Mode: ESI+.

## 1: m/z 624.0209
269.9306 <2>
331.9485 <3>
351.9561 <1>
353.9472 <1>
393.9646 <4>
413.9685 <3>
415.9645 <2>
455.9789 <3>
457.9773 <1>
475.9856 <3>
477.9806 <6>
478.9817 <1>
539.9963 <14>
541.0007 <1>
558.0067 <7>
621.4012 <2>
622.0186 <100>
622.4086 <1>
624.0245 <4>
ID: Likely inorganic or metal-containing ion. A better scan would help confirm this. Estimated probability 0.78. Retention time: 1125 s.

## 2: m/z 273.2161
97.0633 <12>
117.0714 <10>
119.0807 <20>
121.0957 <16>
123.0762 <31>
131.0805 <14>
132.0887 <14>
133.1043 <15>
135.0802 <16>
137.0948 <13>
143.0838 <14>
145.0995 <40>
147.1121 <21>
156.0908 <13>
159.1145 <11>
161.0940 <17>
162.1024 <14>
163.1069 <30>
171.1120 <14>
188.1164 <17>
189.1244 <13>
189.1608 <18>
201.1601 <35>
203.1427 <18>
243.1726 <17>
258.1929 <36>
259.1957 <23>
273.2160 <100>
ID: By mass alone: 131.0805 C5H11N2O2+, 121.0957 C4H13N2O2+. Formula candidates: C14H29N2O3+, score 0.43. Retention time: 1124 s.

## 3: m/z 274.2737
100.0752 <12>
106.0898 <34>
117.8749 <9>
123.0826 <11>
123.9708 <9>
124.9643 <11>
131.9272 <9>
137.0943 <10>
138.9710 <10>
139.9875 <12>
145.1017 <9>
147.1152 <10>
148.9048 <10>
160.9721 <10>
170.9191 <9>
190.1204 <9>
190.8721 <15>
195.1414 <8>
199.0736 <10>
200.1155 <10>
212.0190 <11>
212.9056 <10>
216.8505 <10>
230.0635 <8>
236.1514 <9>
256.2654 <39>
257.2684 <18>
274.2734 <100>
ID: Ion formula probably C16H36NO2+. Retention time: 599 s.

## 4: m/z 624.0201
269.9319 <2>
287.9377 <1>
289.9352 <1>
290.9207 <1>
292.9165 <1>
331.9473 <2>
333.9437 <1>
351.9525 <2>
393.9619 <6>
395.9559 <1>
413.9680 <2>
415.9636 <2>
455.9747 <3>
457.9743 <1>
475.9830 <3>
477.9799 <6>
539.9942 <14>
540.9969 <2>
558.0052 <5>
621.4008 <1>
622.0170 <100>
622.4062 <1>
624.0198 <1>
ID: Likely inorganic or metal-containing ion. Estimated probability 0.80. Retention time: 402 s.

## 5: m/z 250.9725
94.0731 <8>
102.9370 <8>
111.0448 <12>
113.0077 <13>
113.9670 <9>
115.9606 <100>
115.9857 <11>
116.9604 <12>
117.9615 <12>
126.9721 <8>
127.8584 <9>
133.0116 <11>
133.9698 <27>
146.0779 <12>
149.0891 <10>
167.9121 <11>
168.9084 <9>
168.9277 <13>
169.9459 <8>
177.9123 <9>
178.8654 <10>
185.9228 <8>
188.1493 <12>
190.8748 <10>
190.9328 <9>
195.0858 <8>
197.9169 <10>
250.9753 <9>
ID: Unassigned. Retention time: 941 s.

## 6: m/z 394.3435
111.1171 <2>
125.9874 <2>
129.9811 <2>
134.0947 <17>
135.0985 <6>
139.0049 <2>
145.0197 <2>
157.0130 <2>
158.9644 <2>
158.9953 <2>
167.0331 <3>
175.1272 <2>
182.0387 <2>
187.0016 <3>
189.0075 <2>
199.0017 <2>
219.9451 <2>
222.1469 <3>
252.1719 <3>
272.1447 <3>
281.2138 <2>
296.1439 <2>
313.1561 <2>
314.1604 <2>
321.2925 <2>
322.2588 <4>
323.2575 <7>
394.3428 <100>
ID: Ion formula probably C28H44N+. The call may need more than this one scan. Retention time: 902 s.

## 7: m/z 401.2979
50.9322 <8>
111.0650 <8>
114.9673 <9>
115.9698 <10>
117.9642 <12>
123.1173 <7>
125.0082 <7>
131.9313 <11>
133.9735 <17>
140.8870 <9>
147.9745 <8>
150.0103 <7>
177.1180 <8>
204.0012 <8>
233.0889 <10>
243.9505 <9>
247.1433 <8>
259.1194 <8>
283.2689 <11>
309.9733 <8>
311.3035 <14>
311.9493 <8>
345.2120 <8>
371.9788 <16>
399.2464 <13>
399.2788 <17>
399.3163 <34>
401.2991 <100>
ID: By mass alone: 123.1173 C9H15+, 111.0650 C4H7N4+. Retention time: 637 s.

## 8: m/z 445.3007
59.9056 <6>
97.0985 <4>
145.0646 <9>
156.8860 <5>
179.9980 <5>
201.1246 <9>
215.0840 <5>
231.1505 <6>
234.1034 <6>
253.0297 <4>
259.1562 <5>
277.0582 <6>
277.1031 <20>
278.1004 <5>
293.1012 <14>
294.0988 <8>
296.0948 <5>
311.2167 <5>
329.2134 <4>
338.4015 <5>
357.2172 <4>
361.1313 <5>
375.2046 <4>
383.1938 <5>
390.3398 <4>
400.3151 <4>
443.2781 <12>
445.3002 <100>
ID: Unknown. Retention time: 880 s.

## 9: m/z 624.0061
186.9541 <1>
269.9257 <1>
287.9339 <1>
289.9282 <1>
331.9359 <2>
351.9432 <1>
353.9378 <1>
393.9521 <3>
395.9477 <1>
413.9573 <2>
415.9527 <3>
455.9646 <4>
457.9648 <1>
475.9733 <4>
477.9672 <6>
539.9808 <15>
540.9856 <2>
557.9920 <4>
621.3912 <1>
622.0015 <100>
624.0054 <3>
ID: Likely inorganic or metal-containing ion. Estimated probability 0.80. Retention time: 393 s.

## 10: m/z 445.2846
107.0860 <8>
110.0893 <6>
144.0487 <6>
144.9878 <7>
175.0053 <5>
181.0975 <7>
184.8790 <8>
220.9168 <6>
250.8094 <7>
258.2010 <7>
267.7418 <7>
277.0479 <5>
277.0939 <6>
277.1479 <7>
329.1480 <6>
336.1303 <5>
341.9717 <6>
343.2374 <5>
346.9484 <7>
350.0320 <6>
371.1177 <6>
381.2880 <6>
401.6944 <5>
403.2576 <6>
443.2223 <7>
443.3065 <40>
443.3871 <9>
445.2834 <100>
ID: By mass alone: 107.0860 C8H11+. Retention time: 397 s.

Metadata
Mass spectrometer: maXis
Run type: blank
Method: organic extract, maXis
Study: Human dataset
Keywords: Human, Gastrointestinal tract
